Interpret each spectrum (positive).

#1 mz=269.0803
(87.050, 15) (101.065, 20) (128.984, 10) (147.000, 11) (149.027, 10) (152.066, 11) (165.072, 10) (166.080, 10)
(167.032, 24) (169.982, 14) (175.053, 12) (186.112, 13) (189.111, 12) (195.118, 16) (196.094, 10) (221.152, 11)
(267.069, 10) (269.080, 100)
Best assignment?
Tentative composition C16H13O4+. Much of the strong signal is not assigned to this ion. Observed at 5.9 min.

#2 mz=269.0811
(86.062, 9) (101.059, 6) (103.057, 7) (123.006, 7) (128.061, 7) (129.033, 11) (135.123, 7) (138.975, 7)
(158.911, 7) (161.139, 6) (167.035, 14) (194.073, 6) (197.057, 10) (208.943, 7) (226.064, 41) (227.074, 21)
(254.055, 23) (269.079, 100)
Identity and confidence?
Ion C16H13O4+, likely [M+H]+ of C16H12O4; structure open. Observed at 6.5 min.

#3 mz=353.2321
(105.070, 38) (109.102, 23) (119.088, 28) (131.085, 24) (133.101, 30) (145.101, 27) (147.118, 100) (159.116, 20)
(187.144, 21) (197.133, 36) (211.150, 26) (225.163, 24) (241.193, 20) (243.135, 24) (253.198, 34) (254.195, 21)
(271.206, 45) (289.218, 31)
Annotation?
Ion C20H33O5+, likely [M+H]+ of C20H32O5; structure open. Estimated probability 0.72. Observed at 4.2 min.
Annotated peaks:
- 289.218 C19H29O2+ loss of CH2O2 + H2O
- 271.206 C19H27O+ loss of CH6O4
- 241.193 C18H25+
- 225.163 C17H21+
- 159.116 C12H15+
- 147.118 C11H15+
- 145.101 C11H13+
- 133.101 C10H13+
- 131.085 C10H11+
- 109.102 C8H13+
- 105.070 C8H9+

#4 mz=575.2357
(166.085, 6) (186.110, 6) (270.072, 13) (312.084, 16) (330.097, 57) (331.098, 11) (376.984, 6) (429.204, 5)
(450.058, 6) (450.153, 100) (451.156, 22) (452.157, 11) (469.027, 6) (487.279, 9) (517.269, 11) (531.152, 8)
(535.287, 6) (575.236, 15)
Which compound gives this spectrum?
Ranked ion formulas (unconfirmed): C30H36N2NaO8+ 0.10. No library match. Observed at 5.4 min.

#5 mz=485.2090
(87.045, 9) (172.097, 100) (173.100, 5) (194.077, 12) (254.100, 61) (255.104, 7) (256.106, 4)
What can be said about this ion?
Tentative composition C20H34N2NaO10+. Estimated probability 0.89. Observed at 3.0 min.
Annotated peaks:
- 254.100 C10H17NNaO5+
- 194.077 C8H13NNaO3+
- 172.097 C8H14NO3+
- 87.045 C4H7O2+

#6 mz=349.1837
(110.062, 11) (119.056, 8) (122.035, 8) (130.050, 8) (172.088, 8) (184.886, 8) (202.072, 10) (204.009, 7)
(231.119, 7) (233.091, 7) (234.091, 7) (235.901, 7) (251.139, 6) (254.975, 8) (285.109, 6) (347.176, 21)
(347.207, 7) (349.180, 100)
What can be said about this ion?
Fragments with one fitting formula: 130.050 C5H8NO3+. No confident formula. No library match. Observed at 10.1 min.

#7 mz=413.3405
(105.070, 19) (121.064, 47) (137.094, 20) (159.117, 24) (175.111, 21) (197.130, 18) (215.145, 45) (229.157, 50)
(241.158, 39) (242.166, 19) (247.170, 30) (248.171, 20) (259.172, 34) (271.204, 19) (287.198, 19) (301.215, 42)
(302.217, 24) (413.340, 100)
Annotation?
Tentative composition C28H45O2+. Observed at 8.2 min.

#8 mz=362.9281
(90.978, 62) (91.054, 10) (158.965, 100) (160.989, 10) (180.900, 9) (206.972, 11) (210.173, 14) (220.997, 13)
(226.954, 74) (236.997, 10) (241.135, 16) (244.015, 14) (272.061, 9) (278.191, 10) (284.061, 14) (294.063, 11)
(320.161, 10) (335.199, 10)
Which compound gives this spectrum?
Fragments with one fitting formula: 91.054 C7H7+. No confident formula. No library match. Observed at 11.0 min.

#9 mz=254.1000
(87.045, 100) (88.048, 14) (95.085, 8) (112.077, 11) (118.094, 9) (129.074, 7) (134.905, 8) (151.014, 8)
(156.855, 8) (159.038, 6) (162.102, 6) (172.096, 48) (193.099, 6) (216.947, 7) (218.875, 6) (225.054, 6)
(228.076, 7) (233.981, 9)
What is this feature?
Tentative composition C10H17NNaO5+. Estimated probability 0.61. Observed at 3.0 min.
Annotated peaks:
- 172.096 C8H14NO3+ loss of C2H3NaO2
- 112.077 C6H10NO+
- 95.085 C7H11+
- 87.045 C4H7O2+
Possible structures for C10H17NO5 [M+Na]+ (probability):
- 2-[acetyl(2-acetyloxyethyl)amino]ethyl acetate, CC(=O)OCCN(CCOC(C)=O)C(C)=O: 0.40
- other: 0.60

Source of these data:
Listed for the study as a whole: Homo sapiens, Rattus norvegicus
Acquired on: maXis
Preparation in this study: Stool extracts, C18 reversed-phase UHPLC, Bruker maXis Impact QTOF, positive polarity LC-MS/MS.
Method: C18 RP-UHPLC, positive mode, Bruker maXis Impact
Material: stool
Dataset: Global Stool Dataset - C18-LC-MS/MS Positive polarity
